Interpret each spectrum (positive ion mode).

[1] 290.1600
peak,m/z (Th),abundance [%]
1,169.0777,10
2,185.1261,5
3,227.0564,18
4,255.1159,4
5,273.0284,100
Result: The ion is C13H24NO6+. A better scan would help confirm this. Some main peaks are unassigned, so the spectrum may be mixed. Eluted at 23 s.

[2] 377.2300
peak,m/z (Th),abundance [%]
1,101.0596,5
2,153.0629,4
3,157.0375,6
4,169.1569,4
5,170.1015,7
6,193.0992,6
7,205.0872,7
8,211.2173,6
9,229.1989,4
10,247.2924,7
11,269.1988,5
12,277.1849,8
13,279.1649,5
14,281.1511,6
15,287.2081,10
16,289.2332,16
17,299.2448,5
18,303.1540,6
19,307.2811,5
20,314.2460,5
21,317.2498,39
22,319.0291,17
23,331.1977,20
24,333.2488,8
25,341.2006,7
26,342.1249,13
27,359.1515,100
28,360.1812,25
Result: Tentative composition C20H34NaO5+. A better scan would help confirm this. Some main peaks are unassigned, so the spectrum may be mixed. Eluted at 47 s.

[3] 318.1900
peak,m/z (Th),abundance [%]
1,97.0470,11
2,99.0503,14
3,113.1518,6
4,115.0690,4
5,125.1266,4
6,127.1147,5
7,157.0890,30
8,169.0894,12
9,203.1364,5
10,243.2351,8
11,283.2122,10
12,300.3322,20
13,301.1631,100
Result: The ion is C15H28NO6+. A better scan would help confirm this. Eluted at 54 s.

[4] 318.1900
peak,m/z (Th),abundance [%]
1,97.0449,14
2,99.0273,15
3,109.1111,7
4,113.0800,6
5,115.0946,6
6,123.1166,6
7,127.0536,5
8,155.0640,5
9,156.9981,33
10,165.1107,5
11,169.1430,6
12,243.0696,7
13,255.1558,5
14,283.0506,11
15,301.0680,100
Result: The ion is C15H28NO6+. A better scan would help confirm this. Some main peaks are unassigned, so the spectrum may be mixed. Eluted at 79 s.

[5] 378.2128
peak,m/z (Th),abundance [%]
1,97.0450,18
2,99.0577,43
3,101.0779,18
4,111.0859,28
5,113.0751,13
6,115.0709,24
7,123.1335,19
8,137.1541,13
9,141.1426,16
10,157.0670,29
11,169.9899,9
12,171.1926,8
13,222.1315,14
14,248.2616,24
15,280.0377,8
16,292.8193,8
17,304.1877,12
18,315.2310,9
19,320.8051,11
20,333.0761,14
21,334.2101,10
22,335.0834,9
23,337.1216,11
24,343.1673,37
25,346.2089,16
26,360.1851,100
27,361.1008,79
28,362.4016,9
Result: Tentative composition C17H32NO8+. A better scan would help confirm this. Some main peaks are unassigned, so the spectrum may be mixed. Eluted at 83 s.

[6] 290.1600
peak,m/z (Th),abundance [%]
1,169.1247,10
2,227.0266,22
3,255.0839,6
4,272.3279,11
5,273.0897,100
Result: The ion is C13H24NO6+. A better scan would help confirm this. Some main peaks are unassigned, so the spectrum may be mixed. Eluted at 84 s.

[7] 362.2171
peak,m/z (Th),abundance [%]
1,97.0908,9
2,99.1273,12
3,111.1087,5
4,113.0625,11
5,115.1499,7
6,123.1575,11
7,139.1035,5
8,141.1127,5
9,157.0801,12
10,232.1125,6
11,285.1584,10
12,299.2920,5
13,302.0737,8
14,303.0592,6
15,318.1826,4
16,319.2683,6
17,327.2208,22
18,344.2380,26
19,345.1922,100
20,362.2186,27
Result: C17H32NO7+; most likely C17H28O7 as [M+NH4]+. No structure assigned. A better scan would help confirm this. Eluted at 87 s.

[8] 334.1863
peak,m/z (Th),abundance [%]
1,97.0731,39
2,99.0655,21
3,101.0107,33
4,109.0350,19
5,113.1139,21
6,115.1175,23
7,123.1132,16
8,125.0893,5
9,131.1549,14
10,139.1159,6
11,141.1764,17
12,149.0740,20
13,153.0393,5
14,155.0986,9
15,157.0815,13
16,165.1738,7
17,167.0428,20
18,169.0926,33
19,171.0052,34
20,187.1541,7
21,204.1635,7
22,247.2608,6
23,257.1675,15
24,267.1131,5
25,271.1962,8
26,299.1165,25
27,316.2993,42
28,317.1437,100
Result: Tentative composition C15H28NO7+. A better scan would help confirm this. Some main peaks are unassigned, so the spectrum may be mixed. Eluted at 89 s.

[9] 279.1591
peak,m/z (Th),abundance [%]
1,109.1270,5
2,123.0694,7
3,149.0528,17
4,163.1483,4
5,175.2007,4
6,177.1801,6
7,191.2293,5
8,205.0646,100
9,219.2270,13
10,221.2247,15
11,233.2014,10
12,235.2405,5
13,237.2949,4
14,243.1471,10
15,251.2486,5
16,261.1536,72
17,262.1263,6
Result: Tentative composition C16H23O4+. Some main peaks are unassigned, so the spectrum may be mixed. Eluted at 93 s.

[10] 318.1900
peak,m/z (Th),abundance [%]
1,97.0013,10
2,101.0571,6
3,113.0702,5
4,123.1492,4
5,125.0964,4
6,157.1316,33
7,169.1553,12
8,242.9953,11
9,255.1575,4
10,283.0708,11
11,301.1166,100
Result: The ion is C15H28NO6+. A better scan would help confirm this. Some main peaks are unassigned, so the spectrum may be mixed. Eluted at 104 s.

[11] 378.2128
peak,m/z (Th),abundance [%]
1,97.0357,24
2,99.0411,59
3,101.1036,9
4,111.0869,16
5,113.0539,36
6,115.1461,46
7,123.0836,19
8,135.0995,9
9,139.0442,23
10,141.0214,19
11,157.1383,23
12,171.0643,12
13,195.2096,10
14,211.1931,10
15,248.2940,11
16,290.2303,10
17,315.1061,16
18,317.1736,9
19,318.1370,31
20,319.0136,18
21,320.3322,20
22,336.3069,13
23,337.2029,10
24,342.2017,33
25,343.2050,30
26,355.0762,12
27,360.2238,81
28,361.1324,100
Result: Tentative composition C17H32NO8+. A better scan would help confirm this. Some main peaks are unassigned, so the spectrum may be mixed. Eluted at 108 s.

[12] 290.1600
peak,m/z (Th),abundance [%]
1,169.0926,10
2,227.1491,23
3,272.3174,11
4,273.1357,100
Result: The ion is C13H24NO6+. A better scan would help confirm this. Eluted at 110 s.

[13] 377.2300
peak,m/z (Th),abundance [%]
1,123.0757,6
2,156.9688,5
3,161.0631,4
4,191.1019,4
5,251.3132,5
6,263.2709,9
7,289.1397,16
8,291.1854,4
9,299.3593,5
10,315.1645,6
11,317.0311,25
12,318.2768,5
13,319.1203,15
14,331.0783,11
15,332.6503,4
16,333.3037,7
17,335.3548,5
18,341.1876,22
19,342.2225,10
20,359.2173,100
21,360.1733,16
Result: Formula candidates: C17H33N2O7+ 0.12. Eluted at 111 s.

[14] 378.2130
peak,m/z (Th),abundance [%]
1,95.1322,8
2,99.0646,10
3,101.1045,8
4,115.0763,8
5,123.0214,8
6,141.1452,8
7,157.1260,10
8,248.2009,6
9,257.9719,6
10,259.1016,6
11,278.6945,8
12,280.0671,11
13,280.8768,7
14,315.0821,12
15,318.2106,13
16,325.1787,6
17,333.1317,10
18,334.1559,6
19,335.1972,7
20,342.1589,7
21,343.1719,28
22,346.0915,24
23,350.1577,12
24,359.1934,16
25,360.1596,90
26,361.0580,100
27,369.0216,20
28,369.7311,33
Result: Tentative composition C17H32NO8+. A better scan would help confirm this. Some main peaks are unassigned, so the spectrum may be mixed. Eluted at 133 s.

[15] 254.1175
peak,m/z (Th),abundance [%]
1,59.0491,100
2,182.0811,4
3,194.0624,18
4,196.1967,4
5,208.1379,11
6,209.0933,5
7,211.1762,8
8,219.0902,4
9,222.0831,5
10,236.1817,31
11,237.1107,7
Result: Tentative composition C16H16NO2+. A better scan would help confirm this. Eluted at 139 s.

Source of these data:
Organism or sample type: Homo sapiens
Acquired on: LTQ Velos ETD
Run details: clinical group: reference population (no known metabolic disease); material: cerebrospinal fluid; method: lipidomics LC-MS/MS positive mode
Dataset: Undiagnosed Disease Network Study Results, CSF lipidomics and metabolomics
